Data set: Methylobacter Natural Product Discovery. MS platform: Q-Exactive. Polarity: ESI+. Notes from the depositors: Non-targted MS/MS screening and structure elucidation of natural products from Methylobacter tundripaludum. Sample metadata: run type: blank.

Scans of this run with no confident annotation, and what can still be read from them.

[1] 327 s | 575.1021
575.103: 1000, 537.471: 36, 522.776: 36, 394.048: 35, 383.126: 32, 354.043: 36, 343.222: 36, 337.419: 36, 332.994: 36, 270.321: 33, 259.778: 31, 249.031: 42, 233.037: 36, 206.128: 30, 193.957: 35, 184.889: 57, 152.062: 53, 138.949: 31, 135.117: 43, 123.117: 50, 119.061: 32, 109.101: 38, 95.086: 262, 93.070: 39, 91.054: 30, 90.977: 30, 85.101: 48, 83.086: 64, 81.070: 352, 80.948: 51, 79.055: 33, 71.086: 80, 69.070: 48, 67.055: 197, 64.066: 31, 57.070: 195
Fragments with one fitting formula: 123.117 C9H15+, 95.086 C7H11+, 83.086 C6H11+, 81.070 C6H9+, 71.086 C5H11+, 69.070 C5H9+, 67.055 C5H7+, 57.070 C4H9+. No confident formula. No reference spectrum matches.

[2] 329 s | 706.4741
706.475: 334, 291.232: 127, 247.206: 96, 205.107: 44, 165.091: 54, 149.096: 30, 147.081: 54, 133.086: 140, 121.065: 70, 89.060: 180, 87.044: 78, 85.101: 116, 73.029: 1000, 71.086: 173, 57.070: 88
Fragments with one fitting formula: 133.086 C6H13O3+, 121.065 C8H9O+, 89.060 C4H9O2+, 87.044 C4H7O2+, 85.101 C6H13+, 73.029 C3H5O2+, 71.086 C5H11+, 57.070 C4H9+. Possible markers: 89.060 (polyethylene glycol unit). No confident formula. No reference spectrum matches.

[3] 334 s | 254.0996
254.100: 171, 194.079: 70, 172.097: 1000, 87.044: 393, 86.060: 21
Fragments with one fitting formula: 87.044 C4H7O2+. No confident formula. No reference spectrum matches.

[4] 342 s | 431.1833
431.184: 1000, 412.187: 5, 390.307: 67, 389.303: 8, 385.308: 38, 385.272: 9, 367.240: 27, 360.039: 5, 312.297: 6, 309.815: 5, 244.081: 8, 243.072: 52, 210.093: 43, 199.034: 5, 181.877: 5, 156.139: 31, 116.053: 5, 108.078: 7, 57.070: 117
Fragments with one fitting formula: 156.139 C9H18NO+, 57.070 C4H9+. No confident formula. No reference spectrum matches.

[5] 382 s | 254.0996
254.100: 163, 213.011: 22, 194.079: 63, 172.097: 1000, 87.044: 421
Fragments with one fitting formula: 87.044 C4H7O2+. No confident formula. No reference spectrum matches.

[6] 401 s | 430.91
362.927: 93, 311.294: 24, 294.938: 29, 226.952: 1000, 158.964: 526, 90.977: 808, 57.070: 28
Likely inorganic or metal-containing ion. Estimated probability 0.80.

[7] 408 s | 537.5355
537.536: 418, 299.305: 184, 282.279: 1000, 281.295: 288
No confident formula. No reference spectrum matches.

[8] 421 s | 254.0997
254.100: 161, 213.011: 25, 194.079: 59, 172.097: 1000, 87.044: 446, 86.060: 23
Fragments with one fitting formula: 87.044 C4H7O2+. No confident formula. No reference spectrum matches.
